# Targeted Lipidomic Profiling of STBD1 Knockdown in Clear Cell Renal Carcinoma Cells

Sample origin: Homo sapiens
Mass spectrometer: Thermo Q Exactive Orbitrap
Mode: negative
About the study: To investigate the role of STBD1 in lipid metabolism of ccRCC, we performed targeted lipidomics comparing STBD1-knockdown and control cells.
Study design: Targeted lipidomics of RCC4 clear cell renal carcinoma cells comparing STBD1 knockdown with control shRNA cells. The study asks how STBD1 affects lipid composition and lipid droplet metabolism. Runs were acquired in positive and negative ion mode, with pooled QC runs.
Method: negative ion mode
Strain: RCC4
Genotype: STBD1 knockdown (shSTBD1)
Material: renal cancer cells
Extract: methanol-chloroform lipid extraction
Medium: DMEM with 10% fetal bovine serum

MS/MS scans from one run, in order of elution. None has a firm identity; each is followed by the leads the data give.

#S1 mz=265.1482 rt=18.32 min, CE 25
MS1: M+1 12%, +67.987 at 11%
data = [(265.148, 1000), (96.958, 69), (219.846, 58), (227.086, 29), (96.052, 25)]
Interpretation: Likely inorganic or metal-containing ion. A better scan would help confirm this.

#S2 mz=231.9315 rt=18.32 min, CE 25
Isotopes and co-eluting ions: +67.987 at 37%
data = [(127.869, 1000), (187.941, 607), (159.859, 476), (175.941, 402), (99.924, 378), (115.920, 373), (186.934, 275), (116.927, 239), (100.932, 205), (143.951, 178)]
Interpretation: Likely inorganic or metal-containing ion.

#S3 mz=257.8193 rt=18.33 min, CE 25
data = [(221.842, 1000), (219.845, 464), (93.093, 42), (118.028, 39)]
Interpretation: Likely inorganic or metal-containing ion.

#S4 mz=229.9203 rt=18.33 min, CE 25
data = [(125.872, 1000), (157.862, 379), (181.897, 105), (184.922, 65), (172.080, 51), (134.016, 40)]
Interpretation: Likely inorganic or metal-containing ion.

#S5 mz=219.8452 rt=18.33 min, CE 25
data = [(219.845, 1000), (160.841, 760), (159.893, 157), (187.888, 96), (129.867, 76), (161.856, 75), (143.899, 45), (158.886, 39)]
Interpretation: Likely inorganic or metal-containing ion. The spectrum may be mixed.

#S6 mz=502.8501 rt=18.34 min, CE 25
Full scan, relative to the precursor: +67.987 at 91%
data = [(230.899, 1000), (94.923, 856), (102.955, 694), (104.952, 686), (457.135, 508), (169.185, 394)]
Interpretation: Likely inorganic or metal-containing ion.

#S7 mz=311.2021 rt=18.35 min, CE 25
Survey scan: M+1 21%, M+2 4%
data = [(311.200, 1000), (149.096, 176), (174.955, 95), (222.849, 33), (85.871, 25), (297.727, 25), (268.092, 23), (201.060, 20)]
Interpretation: Ion C21H27O2-, likely [M-H]- of C21H28O2; structure open.

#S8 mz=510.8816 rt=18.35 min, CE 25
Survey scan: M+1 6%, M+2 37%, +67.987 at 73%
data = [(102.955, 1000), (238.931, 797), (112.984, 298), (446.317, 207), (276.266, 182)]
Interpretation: Likely inorganic or metal-containing ion.

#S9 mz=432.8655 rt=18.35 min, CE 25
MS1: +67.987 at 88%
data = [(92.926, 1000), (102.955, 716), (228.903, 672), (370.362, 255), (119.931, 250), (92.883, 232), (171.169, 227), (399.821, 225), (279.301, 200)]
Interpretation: Likely inorganic or metal-containing ion. A better scan would help confirm this.

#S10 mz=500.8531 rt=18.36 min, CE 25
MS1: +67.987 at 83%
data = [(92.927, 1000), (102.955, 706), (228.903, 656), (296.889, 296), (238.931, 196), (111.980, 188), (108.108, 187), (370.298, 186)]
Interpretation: Likely inorganic or metal-containing ion.

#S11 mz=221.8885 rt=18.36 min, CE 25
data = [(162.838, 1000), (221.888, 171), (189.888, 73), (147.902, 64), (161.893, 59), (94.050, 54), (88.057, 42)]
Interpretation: Likely inorganic or metal-containing ion.

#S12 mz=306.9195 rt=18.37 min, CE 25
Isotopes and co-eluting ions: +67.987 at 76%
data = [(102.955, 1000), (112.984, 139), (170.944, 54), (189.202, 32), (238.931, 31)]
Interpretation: Likely inorganic or metal-containing ion.

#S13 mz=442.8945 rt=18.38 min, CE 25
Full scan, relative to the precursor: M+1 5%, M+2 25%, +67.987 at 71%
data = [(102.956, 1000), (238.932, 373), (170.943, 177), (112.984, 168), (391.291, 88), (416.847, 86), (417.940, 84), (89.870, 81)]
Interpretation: Likely inorganic or metal-containing ion.

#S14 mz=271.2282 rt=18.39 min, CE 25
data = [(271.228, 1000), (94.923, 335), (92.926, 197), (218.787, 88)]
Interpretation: Ion formula probably C16H31O3-. A better scan would help confirm this. The spectrum may be mixed.

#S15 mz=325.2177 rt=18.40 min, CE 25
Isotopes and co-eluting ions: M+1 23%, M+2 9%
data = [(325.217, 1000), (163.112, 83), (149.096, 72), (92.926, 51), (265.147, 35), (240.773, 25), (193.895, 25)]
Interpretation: Ion formula C22H29O2-; adduct and structure open. A better scan would help confirm this.
